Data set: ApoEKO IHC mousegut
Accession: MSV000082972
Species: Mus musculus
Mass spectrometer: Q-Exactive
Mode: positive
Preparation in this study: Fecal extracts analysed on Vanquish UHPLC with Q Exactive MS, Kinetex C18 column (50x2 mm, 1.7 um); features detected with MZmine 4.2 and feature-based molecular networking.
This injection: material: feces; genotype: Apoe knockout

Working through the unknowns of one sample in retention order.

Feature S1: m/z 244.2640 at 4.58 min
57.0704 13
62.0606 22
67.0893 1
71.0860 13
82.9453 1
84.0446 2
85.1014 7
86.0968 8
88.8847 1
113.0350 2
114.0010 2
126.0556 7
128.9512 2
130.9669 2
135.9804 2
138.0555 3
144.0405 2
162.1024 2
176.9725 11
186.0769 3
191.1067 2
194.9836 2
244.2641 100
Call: C15H34NO+; most likely C15H33NO as [M+H]+. No structure assigned. (p = 0.75).
Peak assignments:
- 244.2641 precursor
- 86.0968 C5H12N+
- 85.1014 C6H13+
- 71.0860 C5H11+
- 62.0606 C2H8NO+
- 57.0704 C4H9+
Candidates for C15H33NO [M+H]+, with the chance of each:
- 2-(tridecan-2-ylamino)ethanol, CCCCCCCCCCCC(C)NCCO, p=0.10
- other, p=0.90

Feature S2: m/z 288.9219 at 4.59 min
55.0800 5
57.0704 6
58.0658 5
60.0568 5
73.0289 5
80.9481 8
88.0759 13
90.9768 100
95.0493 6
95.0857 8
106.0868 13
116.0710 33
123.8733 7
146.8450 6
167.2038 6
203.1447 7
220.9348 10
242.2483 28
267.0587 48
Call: Fragments with one fitting formula: 88.0759 C4H10NO+, 73.0289 C3H5O2+, 57.0704 C4H9+.

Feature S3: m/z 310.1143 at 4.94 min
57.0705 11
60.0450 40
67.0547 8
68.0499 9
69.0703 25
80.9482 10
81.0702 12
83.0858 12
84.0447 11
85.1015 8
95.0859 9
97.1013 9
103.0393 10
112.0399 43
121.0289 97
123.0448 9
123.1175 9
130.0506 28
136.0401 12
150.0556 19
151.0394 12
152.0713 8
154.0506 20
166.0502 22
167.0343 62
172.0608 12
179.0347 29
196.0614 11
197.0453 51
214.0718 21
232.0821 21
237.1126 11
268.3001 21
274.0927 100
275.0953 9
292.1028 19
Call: Tentatively N-acetylneuraminate, CC(=O)NC1C(O)CC(O)(C(=O)O)OC1C(O)C(O)CO or a related isomer (C11H19NO9, [M+H]+). Likely class: Organooxygen compounds. (p = 0.65).
Peak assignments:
- 292.1028 C11H18NO8+
- 274.0927 C11H16NO7+
- 232.0821 C9H14NO6+
- 214.0718 C9H12NO5+
- 197.0453 C9H9O5+
- 196.0614 C9H10NO4+
- 179.0347 C9H7O4+
- 172.0608 C7H10NO4+
- 167.0343 C8H7O4+
- 166.0502 C8H8NO3+
- 154.0506 C7H8NO3+
- 152.0713 C8H10NO2+
- 151.0394 C8H7O3+
- 150.0556 C8H8NO2+
- 136.0401 C7H6NO2+
- 130.0506 C5H8NO3+
- 123.1175 C9H15+
- 123.0448 C7H7O2+
- 121.0289 C7H5O2+
- 112.0399 C5H6NO2+
- 103.0393 C4H7O3+
- 97.1013 C7H13+
- 95.0859 C7H11+
- 85.1015 C6H13+
- 84.0447 C4H6NO+
- 83.0858 C6H11+
- 81.0702 C6H9+
- 69.0703 C5H9+
- 68.0499 C4H6N+
- 67.0547 C5H7+
- 60.0450 C2H6NO+
- 57.0705 C4H9+
Candidates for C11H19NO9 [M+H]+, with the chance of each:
- N-acetylneuraminate, CC(=O)NC1C(O)CC(O)(C(=O)O)OC1C(O)C(O)CO, p=0.19
- Aceneuramic acid, CC(=O)NC(C(O)CC(=O)C(=O)O)C(O)C(O)C(O)CO, p=0.19
- CC(=O)NC1C(O)CC(O)(C(=O)O)OC(CO)C(O)C1O, p=0.06
- CC(=O)NC(C(O)C(O)CO)C1OC(O)(C(=O)O)CC1O, p=0.05
- CC(=O)NC1C(O)CC(O)(C(=O)O)OC(C(O)CO)C1O, p=0.05
- other, p=0.46

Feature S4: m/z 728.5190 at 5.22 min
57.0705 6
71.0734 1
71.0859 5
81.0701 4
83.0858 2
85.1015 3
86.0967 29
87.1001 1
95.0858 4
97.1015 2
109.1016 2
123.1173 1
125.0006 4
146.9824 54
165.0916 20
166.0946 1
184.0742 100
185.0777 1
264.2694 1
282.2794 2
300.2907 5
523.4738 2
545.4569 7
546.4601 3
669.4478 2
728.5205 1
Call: Tentative composition C38H76NNaO8P+. Likely class: Glycerophospholipids. (p = 0.87).
Peak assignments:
- 728.5205 precursor
- 300.2907 C18H38NO2+
- 165.0916 C10H13O2+
- 146.9824 C2H5NaO4P+
- 86.0967 C5H12N+
- 81.0701 C6H9+
- 71.0859 C5H11+
- 57.0705 C4H9+

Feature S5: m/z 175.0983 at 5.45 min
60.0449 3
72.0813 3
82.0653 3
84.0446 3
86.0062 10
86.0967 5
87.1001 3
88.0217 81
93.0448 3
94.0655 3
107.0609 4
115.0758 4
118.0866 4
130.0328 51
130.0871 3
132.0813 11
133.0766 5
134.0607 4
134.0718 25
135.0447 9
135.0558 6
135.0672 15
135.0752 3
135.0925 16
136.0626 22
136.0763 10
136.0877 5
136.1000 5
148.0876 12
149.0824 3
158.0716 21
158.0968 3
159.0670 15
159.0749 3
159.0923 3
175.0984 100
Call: Tentative composition C9H11N4+. This spectrum alone may not be enough to confirm it.

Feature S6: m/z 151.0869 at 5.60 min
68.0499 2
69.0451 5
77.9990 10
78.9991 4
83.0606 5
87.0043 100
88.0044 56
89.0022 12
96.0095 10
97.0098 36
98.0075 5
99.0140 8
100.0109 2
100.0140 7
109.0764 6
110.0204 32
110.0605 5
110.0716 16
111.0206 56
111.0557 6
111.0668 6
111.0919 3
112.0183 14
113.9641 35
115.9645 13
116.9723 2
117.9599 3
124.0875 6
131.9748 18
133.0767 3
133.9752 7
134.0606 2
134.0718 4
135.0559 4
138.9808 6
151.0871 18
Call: Tentative composition C8H11N2O+. Some main peaks are unassigned, so the spectrum may be mixed.

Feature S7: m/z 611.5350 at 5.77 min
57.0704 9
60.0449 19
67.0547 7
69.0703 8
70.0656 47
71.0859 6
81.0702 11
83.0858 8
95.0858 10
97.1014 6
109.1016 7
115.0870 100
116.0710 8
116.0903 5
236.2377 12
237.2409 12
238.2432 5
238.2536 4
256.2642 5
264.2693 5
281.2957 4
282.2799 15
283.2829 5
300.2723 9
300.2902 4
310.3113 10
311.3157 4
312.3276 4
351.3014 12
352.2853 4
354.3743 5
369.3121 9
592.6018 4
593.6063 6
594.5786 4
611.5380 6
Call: Tentatively 5-amino-2-(9-tridecanoyloxyoctadecanoylamino)pentanoic acid, CCCCCCCCCCCCC(=O)OC(CCCCCCCCC)CCCCCCCC(=O)NC(CCCN)C(=O)O or a related isomer (C36H70N2O5, [M+H]+). Likely class: Carboxylic acids and derivatives. (p = 0.51).
Peak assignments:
- 611.5380 precursor
- 369.3121 C21H41N2O3+
- 354.3743 C23H48NO+
- 351.3014 C21H39N2O2+
- 312.3276 C20H42NO+
- 310.3113 C20H40NO+
- 300.2902 C18H38NO2+
- 282.2799 C18H36NO+
- 264.2693 C18H34N+
- 256.2642 C16H34NO+
- 238.2536 C16H32N+
- 236.2377 C16H30N+
- 116.0710 C5H10NO2+
- 115.0870 C5H11N2O+
- 109.1016 C8H13+
- 97.1014 C7H13+
- 95.0858 C7H11+
- 83.0858 C6H11+
- 81.0702 C6H9+
- 71.0859 C5H11+
- 70.0656 C4H8N+
- 69.0703 C5H9+
- 67.0547 C5H7+
- 60.0449 C2H6NO+
- 57.0704 C4H9+

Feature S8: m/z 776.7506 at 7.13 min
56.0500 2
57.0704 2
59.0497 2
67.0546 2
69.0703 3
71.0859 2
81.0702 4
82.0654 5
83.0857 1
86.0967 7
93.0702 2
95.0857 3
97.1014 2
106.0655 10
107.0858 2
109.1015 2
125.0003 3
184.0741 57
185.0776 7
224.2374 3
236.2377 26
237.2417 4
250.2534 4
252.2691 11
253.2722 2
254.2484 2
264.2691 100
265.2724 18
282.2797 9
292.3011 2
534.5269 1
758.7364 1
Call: Fragments with one fitting formula: 106.0655 C7H8N+, 86.0967 C5H12N+.

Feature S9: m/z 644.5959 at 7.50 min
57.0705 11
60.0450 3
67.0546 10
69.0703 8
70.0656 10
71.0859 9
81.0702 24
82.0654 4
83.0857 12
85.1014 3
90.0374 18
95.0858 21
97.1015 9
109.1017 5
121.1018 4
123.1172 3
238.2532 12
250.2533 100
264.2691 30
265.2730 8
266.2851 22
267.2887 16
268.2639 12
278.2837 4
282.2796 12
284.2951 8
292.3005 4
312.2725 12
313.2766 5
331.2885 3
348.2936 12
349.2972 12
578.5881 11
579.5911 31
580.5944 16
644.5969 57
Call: Probably Cer 40:1;O2, C40H79NO3, as [M+Na]+. Another ion of the same compound would help confirm this. (p = 0.77).
Peak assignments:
- 644.5969 precursor
- 578.5881 C38H76NO2+
- 284.2951 C18H38NO+
- 282.2796 C18H36NO+
- 268.2639 C17H34NO+
- 266.2851 C18H36N+
- 264.2691 C18H34N+
- 250.2533 C17H32N+
- 238.2532 C16H32N+
- 109.1017 C8H13+
- 97.1015 C7H13+
- 95.0858 C7H11+
- 83.0857 C6H11+
- 81.0702 C6H9+
- 71.0859 C5H11+
- 70.0656 C4H8N+
- 69.0703 C5H9+
- 67.0546 C5H7+
- 57.0705 C4H9+

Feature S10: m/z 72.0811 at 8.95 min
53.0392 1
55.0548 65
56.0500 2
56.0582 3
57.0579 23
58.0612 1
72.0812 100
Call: C4H10N+; most likely C4H9N as [M+H]+. No structure assigned. (p = 0.87).
Peak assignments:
- 72.0812 precursor
- 55.0548 C4H7+

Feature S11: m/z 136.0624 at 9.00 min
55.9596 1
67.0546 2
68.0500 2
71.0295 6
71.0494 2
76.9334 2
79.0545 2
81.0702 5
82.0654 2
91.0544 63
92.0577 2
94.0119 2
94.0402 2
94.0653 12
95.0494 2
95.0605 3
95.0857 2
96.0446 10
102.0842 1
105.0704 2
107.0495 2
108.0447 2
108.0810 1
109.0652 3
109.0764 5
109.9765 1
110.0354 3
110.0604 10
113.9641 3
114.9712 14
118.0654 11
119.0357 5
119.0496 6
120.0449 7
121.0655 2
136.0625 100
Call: Tentative composition C5H6N5+.
